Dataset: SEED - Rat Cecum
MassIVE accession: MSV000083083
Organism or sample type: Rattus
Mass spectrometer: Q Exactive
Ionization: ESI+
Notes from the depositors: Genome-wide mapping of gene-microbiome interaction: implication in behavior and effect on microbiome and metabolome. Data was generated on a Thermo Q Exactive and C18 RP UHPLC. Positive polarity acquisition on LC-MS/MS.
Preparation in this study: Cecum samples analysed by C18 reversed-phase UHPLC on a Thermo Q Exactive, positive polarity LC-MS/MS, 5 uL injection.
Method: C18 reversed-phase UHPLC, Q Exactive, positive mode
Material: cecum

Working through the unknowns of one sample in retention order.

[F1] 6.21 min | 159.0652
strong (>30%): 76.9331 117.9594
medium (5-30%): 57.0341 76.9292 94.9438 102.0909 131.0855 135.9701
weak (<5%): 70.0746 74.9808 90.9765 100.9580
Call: Reads as inorganic or metal-containing ion. (p = 0.80)

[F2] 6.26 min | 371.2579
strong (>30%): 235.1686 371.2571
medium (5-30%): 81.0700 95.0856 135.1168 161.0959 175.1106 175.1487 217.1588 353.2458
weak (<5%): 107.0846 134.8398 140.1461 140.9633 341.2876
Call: Likely 3-oxochola-4,6-dien-24-oate, CC(CCC(=O)O)C1CCC2C3C=CC4=CC(=O)CCC4(C)C3CCC12C (C24H34O3, [M+H]+). (p = 0.82).
Structure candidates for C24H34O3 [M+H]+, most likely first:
- 3-oxochola-4,6-dien-24-oate, CC(CCC(=O)O)C1CCC2C3C=CC4=CC(=O)CCC4(C)C3CCC12C, p=0.82
- something else, p=0.18
Peaks:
- 371.2571 C24H35O3+ precursor
- 235.1686 C15H23O2+
- 217.1588 C15H21O+
- 175.1487 C13H19+
- 161.0959 C11H13O+
- 135.1168 C10H15+
- 107.0846 C8H11+
- 95.0856 C7H11+
- 81.0700 C6H9+

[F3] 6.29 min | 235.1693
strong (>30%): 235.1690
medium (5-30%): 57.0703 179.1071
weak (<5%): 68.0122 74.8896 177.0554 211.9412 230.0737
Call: [M+H]+ of C15H22O2; best candidate, uncertain: 3,5-Ditert-butyl-4-hydroxybenzaldehyde, CC(C)(C)c1cc(C=O)cc(C(C)(C)C)c1O. (p = 0.67).
Structure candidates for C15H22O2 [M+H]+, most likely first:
- 3,5-Ditert-butyl-4-hydroxybenzaldehyde, CC(C)(C)c1cc(C=O)cc(C(C)(C)C)c1O, p=0.67
- 3,5-Di-tert-butylsalicylaldehyde, CC(C)(C)c1cc(C=O)c(O)c(C(C)(C)C)c1, p=0.19
- 3,5-Di-tert-butylbenzoic acid, CC(C)(C)c1cc(C(=O)O)cc(C(C)(C)C)c1, p=0.03
- something else, p=0.11
Peaks:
- 235.1690 C15H23O2+ precursor
- 179.1071 C11H15O2+
- 57.0703 C4H9+

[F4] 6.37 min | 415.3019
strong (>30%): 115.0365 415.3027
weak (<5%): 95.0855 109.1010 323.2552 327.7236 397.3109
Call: Tentative composition C21H44NaO6+. A better scan would help confirm this. (p = 0.85).
Peaks:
- 415.3027 C21H44NaO6+ precursor
- 115.0365 C3H8NaO3+

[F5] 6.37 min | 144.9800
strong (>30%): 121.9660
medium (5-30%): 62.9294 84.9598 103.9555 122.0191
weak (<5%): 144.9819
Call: Reads as inorganic or metal-containing ion. (p = 0.80)

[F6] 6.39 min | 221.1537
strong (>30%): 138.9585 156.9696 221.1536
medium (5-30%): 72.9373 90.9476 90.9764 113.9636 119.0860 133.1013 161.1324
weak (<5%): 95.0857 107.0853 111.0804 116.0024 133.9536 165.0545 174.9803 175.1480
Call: Tentative composition C14H21O2+. Much of the strong signal is not assigned to this ion.

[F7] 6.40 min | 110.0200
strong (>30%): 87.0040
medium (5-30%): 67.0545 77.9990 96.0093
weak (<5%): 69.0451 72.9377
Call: Likely magnesium adduct ion: MgC2H4N3O+. A better scan would help confirm this. (p = 0.90)

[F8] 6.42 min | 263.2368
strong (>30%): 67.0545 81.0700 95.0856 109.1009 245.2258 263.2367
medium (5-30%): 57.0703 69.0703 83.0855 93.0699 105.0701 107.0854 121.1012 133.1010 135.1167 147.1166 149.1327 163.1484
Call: Composition C18H31O+; not identified further. Class: Fatty Acyls. (p = 1.00).
Peaks:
- 263.2367 C18H31O+ precursor
- 245.2258 C18H29+
- 163.1484 C12H19+
- 149.1327 C11H17+
- 147.1166 C11H15+
- 135.1167 C10H15+
- 133.1010 C10H13+
- 121.1012 C9H13+
- 109.1009 C8H13+
- 107.0854 C8H11+
- 105.0701 C8H9+
- 95.0856 C7H11+
- 93.0699 C7H9+
- 83.0855 C6H11+
- 81.0700 C6H9+
- 69.0703 C5H9+
- 67.0545 C5H7+
- 57.0703 C4H9+

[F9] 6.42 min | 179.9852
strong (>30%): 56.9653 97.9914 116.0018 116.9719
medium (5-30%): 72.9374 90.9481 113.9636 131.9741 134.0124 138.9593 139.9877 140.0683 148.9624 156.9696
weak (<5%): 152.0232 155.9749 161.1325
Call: Reads as inorganic or metal-containing ion. (p = 0.80)

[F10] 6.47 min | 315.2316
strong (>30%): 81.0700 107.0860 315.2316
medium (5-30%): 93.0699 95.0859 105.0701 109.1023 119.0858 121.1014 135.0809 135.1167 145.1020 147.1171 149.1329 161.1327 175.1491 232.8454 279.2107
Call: Likely formula C21H30O2 ([M+H]+, ion C21H31O2+). (p = 0.83).
Structure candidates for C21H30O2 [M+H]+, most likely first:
- CC12CCC=CC1=CCC1C2CCC2(C)C(C(=O)CO)CCC12, p=0.25
- CC12CCC3C4CCCC=C4CCC3C1CCC21CCC(=O)O1, p=0.05
- CC12CC=CC=C1CCC1C2CCC2(C)C(CC(=O)O)CCC12, p=0.03
- CC(=O)C1=CC=C2C3CCC4CC(O)CCC4(C)C3CCC12C (in silico), p=0.03
- something else, p=0.64
Peaks:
- 315.2316 C21H31O2+ precursor
- 279.2107 C21H27+
- 175.1491 C13H19+
- 161.1327 C12H17+
- 149.1329 C11H17+
- 147.1171 C11H15+
- 145.1020 C11H13+
- 135.1167 C10H15+
- 135.0809 C9H11O+
- 121.1014 C9H13+
- 119.0858 C9H11+
- 107.0860 C8H11+
- 105.0701 C8H9+
- 95.0859 C7H11+
- 93.0699 C7H9+
- 81.0700 C6H9+

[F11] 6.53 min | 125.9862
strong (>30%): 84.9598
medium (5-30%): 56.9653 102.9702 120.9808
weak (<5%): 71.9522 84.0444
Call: Likely calcium adduct ion: CaC3H4NO2+. (p = 0.65)

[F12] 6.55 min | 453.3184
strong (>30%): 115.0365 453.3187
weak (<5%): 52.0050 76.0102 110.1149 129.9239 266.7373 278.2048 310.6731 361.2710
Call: Tentative composition C24H46NaO6+. (p = 0.62).
Structure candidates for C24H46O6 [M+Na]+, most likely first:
- Sorbitan stearate, CCCCCCCCCCCCCCCCCC(=O)OCC(O)C1OCC(O)C1O, p=0.46
- something else, p=0.54
Peaks:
- 453.3187 C24H46NaO6+ precursor
- 361.2710 C21H38NaO3+
- 115.0365 C3H8NaO3+

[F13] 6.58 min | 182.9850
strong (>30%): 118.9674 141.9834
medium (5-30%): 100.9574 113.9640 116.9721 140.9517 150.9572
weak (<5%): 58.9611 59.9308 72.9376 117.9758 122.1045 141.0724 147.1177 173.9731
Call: Reads as inorganic or metal-containing ion. (p = 0.80)

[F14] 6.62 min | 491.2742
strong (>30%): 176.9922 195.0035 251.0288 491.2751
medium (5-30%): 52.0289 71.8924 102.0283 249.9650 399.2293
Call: A weak lead: LPG O-16:1, C22H45O8P, [M+Na]+. (p = 0.70).
Peaks:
- 491.2751 C22H45NaO8P+ precursor
- 399.2293 C21H36O5P+
- 251.0288 C6H13NaO7P+
- 195.0035 C3H9NaO6P+
- 176.9922 C3H7NaO5P+

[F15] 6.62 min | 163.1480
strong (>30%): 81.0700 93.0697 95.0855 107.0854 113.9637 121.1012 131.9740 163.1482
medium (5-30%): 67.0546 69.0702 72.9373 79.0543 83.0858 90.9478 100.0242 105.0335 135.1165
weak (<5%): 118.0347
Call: Composition C12H19+; not identified further. (p = 0.99).
Peaks:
- 163.1482 C12H19+ precursor
- 135.1165 C10H15+
- 121.1012 C9H13+
- 107.0854 C8H11+
- 95.0855 C7H11+
- 93.0697 C7H9+
- 83.0858 C6H11+
- 81.0700 C6H9+
- 79.0543 C6H7+
- 69.0702 C5H9+
- 67.0546 C5H7+

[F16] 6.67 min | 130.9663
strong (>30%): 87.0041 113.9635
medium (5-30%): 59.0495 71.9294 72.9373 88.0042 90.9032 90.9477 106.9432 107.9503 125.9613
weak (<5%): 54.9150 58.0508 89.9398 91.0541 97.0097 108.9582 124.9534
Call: Reads as inorganic or metal-containing ion. (p = 0.80)

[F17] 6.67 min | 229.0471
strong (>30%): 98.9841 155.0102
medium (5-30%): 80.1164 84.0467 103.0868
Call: Likely formula C6H13O7P ([M+H]+, ion C6H14O7P+). (p = 0.80).
Structure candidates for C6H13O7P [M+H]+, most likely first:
- O=P1(OC(CO)CO)OCC(O)CO1, p=0.08
- O=P(O)(O)OC1CCC(O)C(CO)O1, p=0.04
- something else, p=0.88
Peaks:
- 155.0102 C3H8O5P+
- 98.9841 H4O4P+

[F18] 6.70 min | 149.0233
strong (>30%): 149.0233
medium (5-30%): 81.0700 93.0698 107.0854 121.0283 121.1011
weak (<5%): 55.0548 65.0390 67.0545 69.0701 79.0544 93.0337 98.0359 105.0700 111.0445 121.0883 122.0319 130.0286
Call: Composition C8H5O3+; not identified further.

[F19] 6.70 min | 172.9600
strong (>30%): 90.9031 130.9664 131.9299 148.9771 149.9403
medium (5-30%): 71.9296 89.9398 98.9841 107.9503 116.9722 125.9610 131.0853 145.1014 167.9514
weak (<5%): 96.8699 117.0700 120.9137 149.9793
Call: Reads as inorganic or metal-containing ion. (p = 0.80)

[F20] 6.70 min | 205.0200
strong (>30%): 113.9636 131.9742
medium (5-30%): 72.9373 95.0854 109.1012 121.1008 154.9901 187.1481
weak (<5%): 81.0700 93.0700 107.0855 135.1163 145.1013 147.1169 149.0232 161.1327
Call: Reads as inorganic or metal-containing ion. (p = 0.80)

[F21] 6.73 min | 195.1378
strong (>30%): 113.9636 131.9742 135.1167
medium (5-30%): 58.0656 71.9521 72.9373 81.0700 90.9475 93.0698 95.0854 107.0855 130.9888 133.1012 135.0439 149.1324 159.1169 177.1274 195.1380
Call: Composition C12H19O2+; not identified further. A better scan would help confirm this. Much of the strong signal is not assigned to this ion.

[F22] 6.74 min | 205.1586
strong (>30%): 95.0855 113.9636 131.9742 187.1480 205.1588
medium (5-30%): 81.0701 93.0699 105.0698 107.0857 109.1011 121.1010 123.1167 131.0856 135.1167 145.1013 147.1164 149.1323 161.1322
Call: Composition C14H21O+; not identified further. (p = 0.99).
Peaks:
- 205.1588 C14H21O+ precursor
- 187.1480 C14H19+
- 161.1322 C12H17+
- 149.1323 C11H17+
- 147.1164 C11H15+
- 145.1013 C11H13+
- 135.1167 C10H15+
- 131.0856 C10H11+
- 123.1167 C9H15+
- 121.1010 C9H13+
- 109.1011 C8H13+
- 107.0857 C8H11+
- 105.0698 C8H9+
- 95.0855 C7H11+
- 93.0699 C7H9+
- 81.0701 C6H9+

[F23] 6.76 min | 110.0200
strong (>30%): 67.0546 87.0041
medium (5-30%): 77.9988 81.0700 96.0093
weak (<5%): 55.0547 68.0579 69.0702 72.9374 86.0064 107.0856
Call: Likely magnesium adduct ion: MgC2H4N3O+. A better scan would help confirm this. (p = 0.90)

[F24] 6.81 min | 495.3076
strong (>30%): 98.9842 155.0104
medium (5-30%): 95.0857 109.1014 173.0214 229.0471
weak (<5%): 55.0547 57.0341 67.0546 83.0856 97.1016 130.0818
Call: Likely formula C24H47O8P ([M+H]+, ion C24H48O8P+). (p = 0.99).
Peaks:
- 229.0471 C6H14O7P+
- 173.0214 C3H10O6P+
- 155.0104 C3H8O5P+
- 109.1014 C8H13+
- 98.9842 H4O4P+
- 95.0857 C7H11+

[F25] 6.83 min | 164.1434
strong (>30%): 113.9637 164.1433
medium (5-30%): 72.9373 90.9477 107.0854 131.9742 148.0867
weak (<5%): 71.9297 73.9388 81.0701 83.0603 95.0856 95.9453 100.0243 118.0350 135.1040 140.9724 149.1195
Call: Reads as inorganic or metal-containing ion. A better scan would help confirm this. (p = 0.78)
